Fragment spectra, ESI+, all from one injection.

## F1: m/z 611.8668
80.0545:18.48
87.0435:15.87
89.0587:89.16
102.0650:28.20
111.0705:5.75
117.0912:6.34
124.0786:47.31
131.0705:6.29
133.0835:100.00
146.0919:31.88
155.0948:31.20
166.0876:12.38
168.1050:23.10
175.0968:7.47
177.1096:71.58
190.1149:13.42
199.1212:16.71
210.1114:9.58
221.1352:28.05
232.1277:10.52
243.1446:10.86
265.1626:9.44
Fragments with one fitting formula: 166.0876 C9H12NO2+, 102.0650 C3H8N3O+, 89.0587 C4H9O2+, 87.0435 C4H7O2+. Retention time: 4.4 min.

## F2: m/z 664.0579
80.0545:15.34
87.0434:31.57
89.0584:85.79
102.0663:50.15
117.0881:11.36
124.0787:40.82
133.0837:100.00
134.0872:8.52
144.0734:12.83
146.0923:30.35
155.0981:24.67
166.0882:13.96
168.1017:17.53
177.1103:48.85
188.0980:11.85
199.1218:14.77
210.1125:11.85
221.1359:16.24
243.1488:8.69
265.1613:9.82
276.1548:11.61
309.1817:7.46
Fragments with one fitting formula: 89.0584 C4H9O2+, 87.0434 C4H7O2+. Retention time: 4.4 min.

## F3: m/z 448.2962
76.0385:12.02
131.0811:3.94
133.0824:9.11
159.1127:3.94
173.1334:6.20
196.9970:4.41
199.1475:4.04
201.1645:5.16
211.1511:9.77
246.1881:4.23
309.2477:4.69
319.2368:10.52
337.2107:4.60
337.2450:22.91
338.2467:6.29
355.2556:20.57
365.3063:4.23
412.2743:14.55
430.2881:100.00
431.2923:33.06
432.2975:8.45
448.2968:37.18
Best ion formula, uncertain: C28H38N3O2+. Retention time: 4.4 min.
Peaks:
- m/z 76.0385 C2H6NO2+
- m/z 173.1334 C13H17+
- m/z 199.1475 C15H19+
- m/z 201.1645 C15H21+
- m/z 319.2368 C19H31N2O2+
- m/z 412.2743 C28H34N3+
- m/z 430.2881 C28H36N3O+
- m/z 448.2968 precursor

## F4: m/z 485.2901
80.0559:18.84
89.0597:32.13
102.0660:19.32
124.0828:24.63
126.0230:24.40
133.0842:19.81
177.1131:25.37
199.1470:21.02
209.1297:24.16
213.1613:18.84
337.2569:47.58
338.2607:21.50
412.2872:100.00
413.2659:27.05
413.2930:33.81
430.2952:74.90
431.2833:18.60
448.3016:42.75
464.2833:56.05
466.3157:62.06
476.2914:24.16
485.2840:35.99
Fragments with one fitting formula: 89.0597 C4H9O2+. Retention time: 4.2 min.

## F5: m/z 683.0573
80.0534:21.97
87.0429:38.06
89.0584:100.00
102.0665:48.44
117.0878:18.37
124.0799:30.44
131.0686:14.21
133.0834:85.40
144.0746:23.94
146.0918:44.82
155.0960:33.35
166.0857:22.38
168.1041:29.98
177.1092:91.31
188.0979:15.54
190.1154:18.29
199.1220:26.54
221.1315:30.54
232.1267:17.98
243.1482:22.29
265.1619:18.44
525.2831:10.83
Fragments with one fitting formula: 146.0918 C5H12N3O2+, 87.0429 C4H7O2+. Retention time: 4.4 min.

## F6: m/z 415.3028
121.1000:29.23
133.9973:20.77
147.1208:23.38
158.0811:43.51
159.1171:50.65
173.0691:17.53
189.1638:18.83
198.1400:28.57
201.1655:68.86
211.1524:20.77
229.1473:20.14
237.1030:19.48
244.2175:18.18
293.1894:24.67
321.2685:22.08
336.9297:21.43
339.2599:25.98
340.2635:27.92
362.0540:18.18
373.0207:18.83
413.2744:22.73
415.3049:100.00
Fragments with one fitting formula: 159.1171 C12H15+. Retention time: 4.1 min.

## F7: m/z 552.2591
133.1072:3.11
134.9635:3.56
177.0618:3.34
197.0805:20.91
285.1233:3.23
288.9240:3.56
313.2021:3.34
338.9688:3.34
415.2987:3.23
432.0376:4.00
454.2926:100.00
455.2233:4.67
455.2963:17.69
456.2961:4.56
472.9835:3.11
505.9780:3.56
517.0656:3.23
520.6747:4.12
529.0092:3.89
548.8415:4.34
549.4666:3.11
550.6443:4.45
Best ion formula, uncertain: C26H43NNaO8S+. This ion alone may not settle the call. Retention time: 4.1 min.
Peaks:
- m/z 197.0805 C10H13O4+
- m/z 454.2926 C26H41NNaO4+

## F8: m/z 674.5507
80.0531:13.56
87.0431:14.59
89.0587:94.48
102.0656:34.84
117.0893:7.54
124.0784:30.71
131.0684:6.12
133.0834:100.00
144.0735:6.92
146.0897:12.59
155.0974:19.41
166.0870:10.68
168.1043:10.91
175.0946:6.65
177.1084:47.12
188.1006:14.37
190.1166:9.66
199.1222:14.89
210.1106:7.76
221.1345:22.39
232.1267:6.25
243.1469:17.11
Fragments with one fitting formula: 89.0587 C4H9O2+, 87.0431 C4H7O2+. Retention time: 4.4 min.

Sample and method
Sample origin: Homo sapiens
Acquired on: impact
Sample: method: C18 reverse phase, ESI positive, Maxis Impact HD; clinical group: healthy; time: day 18; extract: ethanol-water (9:1); material: feces
Data set: Malawi Legume Study
